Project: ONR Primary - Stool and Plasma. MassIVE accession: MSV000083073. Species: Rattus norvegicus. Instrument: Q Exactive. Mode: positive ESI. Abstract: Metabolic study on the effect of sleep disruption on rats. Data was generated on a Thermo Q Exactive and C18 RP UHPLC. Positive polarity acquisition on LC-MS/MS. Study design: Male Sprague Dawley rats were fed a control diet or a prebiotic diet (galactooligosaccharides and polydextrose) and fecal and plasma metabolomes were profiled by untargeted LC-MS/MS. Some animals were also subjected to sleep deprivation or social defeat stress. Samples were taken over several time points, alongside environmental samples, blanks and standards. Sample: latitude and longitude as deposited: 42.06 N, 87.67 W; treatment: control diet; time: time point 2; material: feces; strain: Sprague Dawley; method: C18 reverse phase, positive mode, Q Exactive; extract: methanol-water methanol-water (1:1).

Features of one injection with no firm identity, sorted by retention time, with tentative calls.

{"id": 1, "precursorCharge": "1+", "rtS": 224, "pepmass": 190.0863, "moz": [55.0187, 91.0547, 95.0860, 105.0702, 107.0496, 117.0704, 119.0856, 130.0652, 131.0687, 131.0855, 133.1010, 143.0851, 145.0645, 145.1014, 147.0804, 147.1169, 161.0962, 161.1327, 162.0548, 171.1172, 172.0756, 174.1042, 190.0859], "intensity": [13, 2, 3, 5, 2, 2, 3, 100, 3, 4, 5, 5, 2, 5, 3, 4, 6, 2, 5, 3, 28, 3, 24], "assignment": ["C3H3O+", "", "", "C8H9+", "", "", "", "C9H8N+", "", "C10H11+", "", "", "", "", "", "", "", "", "C9H8NO2+", "", "C11H10NO+", "", "C11H12NO2+ (precursor)"]}
Annotation: [M+H]+ of C11H11NO2; best candidate, uncertain: Indole-3-propionic acid, O=C(O)CCc1c[nH]c2ccccc12. Likely class: Indoles and derivatives.
Ranked candidates for C11H11NO2 [M+H]+: 0.56 Indole-3-propionic acid, O=C(O)CCc1c[nH]c2ccccc12 | 0.44 none of these

{"id": 2, "precursorCharge": "1+", "rtS": 225, "pepmass": 484.2440, "moz": [77.9918, 81.0706, 95.0861, 107.0859, 119.0864, 125.0965, 140.0679, 183.8006, 191.2162, 205.8422, 211.1487, 299.1394, 310.1054, 311.0555, 359.1600, 360.1626, 392.2456, 437.0966], "intensity": [5, 5, 11, 10, 5, 6, 5, 6, 5, 5, 6, 6, 5, 5, 100, 7, 5, 5], "assignment": ["", "C6H9+", "C7H11+", "C8H11+", "C9H11+", "C8H13O+", "", "", "", "", "C16H19+", "C17H19N2O3+", "", "C17H11O6+", "C19H23N2O5+", "", "", ""]}
Annotation: Best ion formula, uncertain: C26H34N3O6+. This scan alone may not settle the call.

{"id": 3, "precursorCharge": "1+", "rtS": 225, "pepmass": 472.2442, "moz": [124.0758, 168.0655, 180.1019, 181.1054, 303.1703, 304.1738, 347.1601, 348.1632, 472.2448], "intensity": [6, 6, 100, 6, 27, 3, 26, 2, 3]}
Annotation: Ranked ion formulas (unconfirmed): C25H34N3O6+ 0.52. The first would be C25H33N3O6 as [M+H]+. Assuming C25H34N3O6+: main product ions: 347.1601 C18H23N2O5+, 303.1703 C17H23N2O3+, 180.1019 C10H14NO2+, 168.0655 C8H10NO3+, 124.0758 C7H10NO+. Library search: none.

{"id": 4, "precursorCharge": "1+", "rtS": 225, "pepmass": 349.2003, "moz": [60.0451, 81.0704, 93.0704, 95.0859, 105.0703, 107.0861, 119.0858, 121.1013, 123.0804, 133.1012, 143.0853, 145.1014, 147.0808, 147.1166, 149.0964, 151.1120, 157.1010, 159.1168, 171.1170, 187.1480, 221.1324, 225.1635, 235.1493, 243.1734, 249.1635, 267.1746, 267.2096, 285.1847, 285.2201, 289.1794, 303.1952, 313.1786, 313.2162, 331.1892, 332.1928, 349.2003], "intensity": [9, 16, 12, 22, 9, 13, 12, 15, 9, 12, 9, 10, 9, 15, 8, 8, 9, 15, 13, 15, 14, 13, 9, 13, 8, 18, 9, 35, 14, 24, 16, 12, 9, 56, 11, 100], "assignment": ["", "C6H9+", "C7H9+", "C7H11+", "C8H9+", "C8H11+", "C9H11+", "C9H13+", "C8H11O+", "C10H13+", "C11H11+", "C11H13+", "C10H11O+", "C11H15+", "C10H13O+", "C10H15O+", "C12H13+", "C12H15+", "C13H15+", "C14H19+", "C17H17+", "C17H21+", "C18H19+", "", "C19H21+", "C19H23O+", "", "C19H25O2+", "", "C18H25O3+", "C19H27O3+", "", "", "", "", "C20H29O5+ (precursor)"]}
Annotation: Likely formula C20H28O5 ([M+H]+, ion C20H29O5+).

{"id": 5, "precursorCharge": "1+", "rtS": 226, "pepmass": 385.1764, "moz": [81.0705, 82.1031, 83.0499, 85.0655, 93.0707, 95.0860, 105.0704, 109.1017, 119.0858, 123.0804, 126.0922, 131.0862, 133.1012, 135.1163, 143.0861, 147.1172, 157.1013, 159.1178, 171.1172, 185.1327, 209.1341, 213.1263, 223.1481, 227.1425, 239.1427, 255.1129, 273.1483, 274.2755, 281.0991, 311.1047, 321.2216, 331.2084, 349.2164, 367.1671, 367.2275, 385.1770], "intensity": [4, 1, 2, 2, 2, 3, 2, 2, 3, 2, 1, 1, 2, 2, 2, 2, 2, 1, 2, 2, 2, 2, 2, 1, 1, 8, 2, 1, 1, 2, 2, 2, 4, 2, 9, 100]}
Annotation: Neutral losses: H2O to 367.1671. Small ions: 171.1172 C13H15+, 157.1013 C12H13+, 147.1172 C11H15+, 143.0861 C11H11+, 133.1012 C10H13+, 131.0862 C10H11+, 123.0804 C8H11O+, 119.0858 C9H11+, 109.1017 C8H13+, 105.0704 C8H9+, 95.0860 C7H11+, 85.0655 C5H9O+, 81.0705 C6H9+. No confident formula. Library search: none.

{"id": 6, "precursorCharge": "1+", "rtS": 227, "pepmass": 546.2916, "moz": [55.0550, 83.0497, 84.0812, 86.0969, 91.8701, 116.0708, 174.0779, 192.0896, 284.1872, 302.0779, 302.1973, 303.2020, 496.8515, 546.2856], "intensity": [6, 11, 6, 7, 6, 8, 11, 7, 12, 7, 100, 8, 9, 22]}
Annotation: Small ions: 174.0779 C8H8N5+, 116.0708 C5H10NO2+, 86.0969 C5H12N+, 84.0812 C5H10N+, 83.0497 C5H7O+. Ranked ion formulas (unconfirmed): C27H40N5O7+ 0.17. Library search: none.

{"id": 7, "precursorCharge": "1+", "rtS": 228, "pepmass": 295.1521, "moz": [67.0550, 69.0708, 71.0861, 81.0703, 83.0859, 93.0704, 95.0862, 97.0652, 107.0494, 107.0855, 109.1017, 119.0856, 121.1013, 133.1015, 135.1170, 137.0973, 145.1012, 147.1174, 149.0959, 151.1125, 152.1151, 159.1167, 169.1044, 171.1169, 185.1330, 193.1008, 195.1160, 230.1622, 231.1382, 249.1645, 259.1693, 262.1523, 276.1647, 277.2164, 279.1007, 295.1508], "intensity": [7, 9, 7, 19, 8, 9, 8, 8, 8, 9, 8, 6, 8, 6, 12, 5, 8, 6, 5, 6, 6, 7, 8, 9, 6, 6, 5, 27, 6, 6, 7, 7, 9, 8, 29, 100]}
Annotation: Small ions: 171.1169 C13H15+, 159.1167 C12H15+, 149.0959 C10H13O+, 145.1012 C11H13+, 135.1170 C10H15+, 133.1015 C10H13+, 121.1013 C9H13+, 119.0856 C9H11+, 109.1017 C8H13+, 107.0855 C8H11+, 97.0652 C6H9O+, 93.0704 C7H9+, 83.0859 C6H11+, 81.0703 C6H9+, 71.0861 C5H11+. No confident formula. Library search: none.

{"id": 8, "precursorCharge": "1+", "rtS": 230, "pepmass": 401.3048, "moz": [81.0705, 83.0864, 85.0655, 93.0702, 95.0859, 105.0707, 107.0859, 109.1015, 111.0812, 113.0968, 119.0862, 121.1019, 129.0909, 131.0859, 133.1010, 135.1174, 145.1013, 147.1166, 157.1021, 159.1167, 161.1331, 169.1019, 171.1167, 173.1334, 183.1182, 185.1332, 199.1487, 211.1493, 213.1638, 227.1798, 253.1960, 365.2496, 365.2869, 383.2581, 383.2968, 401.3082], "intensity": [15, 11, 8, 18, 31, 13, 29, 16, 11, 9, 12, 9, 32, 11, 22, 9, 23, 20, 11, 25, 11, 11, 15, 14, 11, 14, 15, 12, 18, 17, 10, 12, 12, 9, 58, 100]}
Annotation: Small ions: 171.1167 C13H15+, 169.1019 C13H13+, 161.1331 C12H17+, 159.1167 C12H15+, 147.1166 C11H15+, 145.1013 C11H13+, 135.1174 C10H15+, 133.1010 C10H13+, 131.0859 C10H11+, 129.0909 C7H13O2+, 119.0862 C9H11+, 113.0968 C7H13O+, 109.1015 C8H13+, 107.0859 C8H11+, 95.0859 C7H11+, 93.0702 C7H9+, 81.0705 C6H9+. No confident formula. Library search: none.

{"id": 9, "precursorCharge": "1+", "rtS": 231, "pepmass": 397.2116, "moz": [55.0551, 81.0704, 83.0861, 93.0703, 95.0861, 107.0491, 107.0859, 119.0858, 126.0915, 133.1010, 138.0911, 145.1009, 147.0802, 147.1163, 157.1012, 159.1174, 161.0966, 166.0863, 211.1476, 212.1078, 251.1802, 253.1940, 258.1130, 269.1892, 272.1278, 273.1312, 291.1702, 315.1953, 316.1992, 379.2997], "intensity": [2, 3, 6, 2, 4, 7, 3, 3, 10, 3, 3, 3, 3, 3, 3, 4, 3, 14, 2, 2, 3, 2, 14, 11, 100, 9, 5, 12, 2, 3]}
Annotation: Ranked ion formulas (unconfirmed): C23H29N2O4+ 0.67. The first would be C23H28N2O4 as [M+H]+. Assuming C23H29N2O4+: assigned ions: 315.1953 C20H27O3+, 291.1702 C16H23N2O3+, 272.1278 C16H18NO3+, 258.1130 C15H16NO3+, 166.0863 C9H12NO2+, 126.0915 C7H12NO+, 107.0491 C7H7O+, 83.0861 C6H11+. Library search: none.

{"id": 10, "precursorCharge": "1+", "rtS": 231, "pepmass": 419.3154, "moz": [55.0551, 81.0705, 83.0863, 93.0704, 95.0859, 105.0703, 107.0860, 109.1017, 111.0811, 113.0968, 119.0859, 121.1014, 129.0908, 131.0859, 133.1015, 145.1014, 147.1167, 157.1017, 159.1171, 161.1326, 173.1328, 183.1173, 197.1324, 199.1485, 211.1465, 213.1620, 227.1794, 251.1793, 294.1109, 295.1433, 337.1788, 365.2845, 383.2977, 401.2299, 401.3076, 419.3116], "intensity": [25, 31, 41, 28, 78, 37, 48, 44, 28, 29, 30, 26, 31, 20, 46, 67, 41, 37, 59, 21, 25, 31, 23, 30, 24, 23, 23, 30, 28, 100, 21, 37, 93, 44, 84, 57], "assignment": ["C4H7+", "C6H9+", "C6H11+", "C7H9+", "C7H11+", "C8H9+", "C8H11+", "C8H13+", "C7H11O+", "C7H13O+", "C9H11+", "C9H13+", "C7H13O2+", "C10H11+", "C10H13+", "C11H13+", "C11H15+", "C12H13+", "C12H15+", "C12H17+", "C13H17+", "C14H15+", "C15H17+", "C15H19+", "", "", "C17H23+", "", "", "", "", "C26H37O+", "", "", "", "C26H43O4+ (precursor)"]}
Annotation: Ion formula C26H43O4+; adduct and structure open. Likely class: Steroids and steroid derivatives.

{"id": 11, "precursorCharge": "1+", "rtS": 232, "pepmass": 361.2367, "moz": [74.0607, 81.0705, 93.0705, 95.0858, 105.0702, 107.0857, 109.1010, 119.0859, 121.1016, 133.1015, 135.1166, 147.1167, 157.1014, 159.1168, 161.1333, 163.1113, 171.1169, 174.1488, 175.1123, 223.1485, 235.1324, 241.1945, 246.1699, 251.1793, 269.1543, 269.1897, 279.2106, 287.1994, 297.2204, 307.2051, 315.2315, 325.2169, 342.2509, 343.1901, 343.2260, 361.2382], "intensity": [100, 10, 13, 27, 21, 14, 14, 12, 20, 24, 13, 17, 21, 15, 9, 10, 9, 45, 18, 8, 16, 11, 15, 14, 7, 24, 26, 10, 58, 13, 14, 35, 8, 10, 61, 44], "assignment": ["", "C6H9+", "C7H9+", "C7H11+", "C8H9+", "C8H11+", "C8H13+", "C9H11+", "C9H13+", "C10H13+", "C10H15+", "C11H15+", "C12H13+", "C12H15+", "C12H17+", "C11H15O+", "C13H15+", "", "C12H15O+", "", "C14H19O3+", "", "", "C19H23+", "", "C19H25O+", "C21H27+", "", "", "", "C21H31O2+", "C22H29O2+", "", "", "", "C22H33O4+ (precursor)"]}
Annotation: Best ion formula, uncertain: C22H33O4+.
Ranked candidates for C22H32O4 [M+H]+: 0.06 CC(C(=O)O)C1CCC2C3CCC4CC5CCC4(C)C3(O5)C(=O)CC12C | 0.05 CC1C(=O)OC2C(O)C3C4CCC5CC6OC6CC5(C)C4CCC3(C)C12 | 0.04 CC1C(=O)OC2CC3C4CC(=O)C5CC(O)CCC5(C)C4CCC3(C)C21 (in silico) | 0.03 CC(C(=O)O)C1CCC2C3CCC4CC(=O)CCC4(C)C3C(=O)CC12C | 0.82 none of these

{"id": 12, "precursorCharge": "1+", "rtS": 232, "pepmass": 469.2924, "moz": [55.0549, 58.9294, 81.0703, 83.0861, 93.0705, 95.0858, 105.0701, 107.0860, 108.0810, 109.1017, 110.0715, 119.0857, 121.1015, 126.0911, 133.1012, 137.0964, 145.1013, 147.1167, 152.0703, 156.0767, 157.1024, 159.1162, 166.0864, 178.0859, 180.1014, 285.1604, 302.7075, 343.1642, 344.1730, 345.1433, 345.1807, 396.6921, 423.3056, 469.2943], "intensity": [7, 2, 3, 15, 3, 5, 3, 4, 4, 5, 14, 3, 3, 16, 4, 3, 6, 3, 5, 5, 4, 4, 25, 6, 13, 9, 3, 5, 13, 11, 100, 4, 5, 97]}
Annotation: Ion formula C27H42NaO5+; adduct and structure open. Another ion of the same compound would help confirm this. Much of the strong signal is not assigned to this ion.

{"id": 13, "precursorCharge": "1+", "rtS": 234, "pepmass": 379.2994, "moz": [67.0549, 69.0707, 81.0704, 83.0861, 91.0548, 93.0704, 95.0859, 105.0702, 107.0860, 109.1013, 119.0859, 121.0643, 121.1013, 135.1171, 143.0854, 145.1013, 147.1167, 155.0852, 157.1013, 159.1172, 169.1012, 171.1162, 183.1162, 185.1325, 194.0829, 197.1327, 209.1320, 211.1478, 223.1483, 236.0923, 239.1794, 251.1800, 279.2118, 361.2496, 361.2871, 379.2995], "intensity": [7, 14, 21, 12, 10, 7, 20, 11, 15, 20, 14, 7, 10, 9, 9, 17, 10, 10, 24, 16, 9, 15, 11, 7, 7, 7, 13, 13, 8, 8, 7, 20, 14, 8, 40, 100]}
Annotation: Small ions: 169.1012 C13H13+, 159.1172 C12H15+, 157.1013 C12H13+, 147.1167 C11H15+, 145.1013 C11H13+, 143.0854 C11H11+, 135.1171 C10H15+, 121.1013 C9H13+, 119.0859 C9H11+, 109.1013 C8H13+, 107.0860 C8H11+, 105.0702 C8H9+, 95.0859 C7H11+, 93.0704 C7H9+, 91.0548 C7H7+, 83.0861 C6H11+, 81.0704 C6H9+. Often a marker: 91.0548 (benzyl or tropylium); isomers are possible. No confident formula. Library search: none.

{"id": 14, "precursorCharge": "1+", "rtS": 235, "pepmass": 607.3107, "moz": [124.0759, 140.0682, 180.1019, 257.1650, 297.1239, 303.1708, 311.3881, 375.3695, 410.2047, 464.2206, 476.2533, 605.7194], "intensity": [12, 14, 100, 37, 6, 27, 4, 5, 5, 8, 5, 5], "assignment": ["C7H10NO+", "", "C10H14NO2+", "C16H21N2O+", "C17H17N2O3+", "C17H23N2O3+", "", "", "", "", "", ""]}
Annotation: Best ion formula, uncertain: C33H43N4O7+.

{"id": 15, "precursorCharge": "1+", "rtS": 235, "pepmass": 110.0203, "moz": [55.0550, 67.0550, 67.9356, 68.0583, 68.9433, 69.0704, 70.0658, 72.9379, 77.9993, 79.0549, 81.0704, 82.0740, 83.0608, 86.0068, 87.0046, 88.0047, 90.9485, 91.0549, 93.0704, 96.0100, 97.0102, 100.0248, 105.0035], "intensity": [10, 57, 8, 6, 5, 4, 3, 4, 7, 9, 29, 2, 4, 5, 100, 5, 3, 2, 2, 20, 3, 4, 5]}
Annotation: Probably not a sample metabolite as such: magnesium adduct ion, MgC2H4N3O+. This scan alone may not settle the call.
